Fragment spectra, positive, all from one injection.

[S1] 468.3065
86.0956=6.3% "C5H12N+", 95.0592=4.4% "C5H7N2+", 110.0704=53.3% "C5H8N3+", 111.0725=4.1%, 156.0765=100.0% "C6H10N3O2+", 157.0791=9.7%, 273.1297=3.0%, 285.1660=3.8%, 343.1605=3.6%, 344.1727=18.1%, 345.1752=7.7%, 420.2871=3.5%, 422.3002=3.9%, 448.2783=3.7%, 466.2925=16.2%, 468.3038=43.9% "C24H42N3O6+ (precursor)"
Interpretation: Ion formula probably C24H42N3O6+. This scan alone may not settle the call. Estimated probability 0.88. Retention time: 231 s.

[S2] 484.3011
86.0961=3.9%, 110.0705=27.6% "C5H8N3+", 130.0667=4.0%, 137.0957=5.3% "C9H13O+", 145.1011=4.3% "C11H13+", 156.0776=48.1%, 157.0771=8.8%, 160.0889=3.9%, 168.0655=4.6% "C8H10NO3+", 173.1291=4.2%, 178.0975=20.7% "C9H12N3O+", 180.1029=12.0%, 184.1125=6.2%, 185.1295=4.6%, 192.1071=4.5%, 196.1081=100.0% "C9H14N3O2+", 197.1138=8.1%, 202.0816=5.6% "C7H12N3O4+", 211.1327=7.3% "C12H19O3+", 239.1799=6.2%, 255.0735=4.1%, 363.2079=4.9%, 400.2637=3.8%, 438.2992=13.4%, 439.2969=6.8%, 466.2911=4.8% "C24H40N3O6+", 482.2831=4.8%, 484.3005=75.9% "C24H42N3O7+ (precursor)"
Interpretation: Likely formula C24H41N3O7 ([M+H]+, ion C24H42N3O7+). This scan alone may not settle the call. Estimated probability 0.77. Retention time: 235 s.

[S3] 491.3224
72.0778=5.5%, 86.0956=43.1% "C5H12N+", 110.0710=26.6% "C5H8N3+", 116.0714=9.1%, 120.0804=16.7% "C8H10N+", 136.0695=6.5%, 166.0855=8.9% "C9H12NO2+", 178.0968=21.6% "C9H12N3O+", 179.0984=8.9%, 180.0978=5.4% "C5H14N3O4+", 184.1094=15.6%, 185.1642=54.5% "C10H21N2O+", 186.1661=9.1%, 196.1064=100.0% "C9H14N3O2+", 197.1100=22.1%, 213.1594=35.7% "C11H21N2O2+", 235.1051=5.5%, 263.1174=6.9% "C17H15N2O+", 268.1708=6.4%, 279.1744=11.7%, 280.1754=6.0%, 281.0638=5.6%, 313.1570=6.7%, 396.3326=6.5%, 447.2793=5.9%, 488.2799=23.4%, 489.2872=17.9%, 491.3181=6.4% "C26H43N4O5+ (precursor)"
Interpretation: Ion formula probably C26H43N4O5+. Likely class: Polypeptides. Estimated probability 0.86. Retention time: 236 s.

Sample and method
Organism: Mus musculus
Acquired on: maXis
Study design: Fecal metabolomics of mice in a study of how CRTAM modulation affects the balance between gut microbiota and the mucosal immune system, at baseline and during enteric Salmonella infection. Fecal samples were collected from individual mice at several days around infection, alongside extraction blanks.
Sample: extract: 50% methanol; material: feces; sex: female; time: day 10; health: healthy; method: C18 reverse phase, positive ESI, Bruker maXis Impact; treatment: Salmonella infection
Dataset: SEED - Mouse Fecal Samples
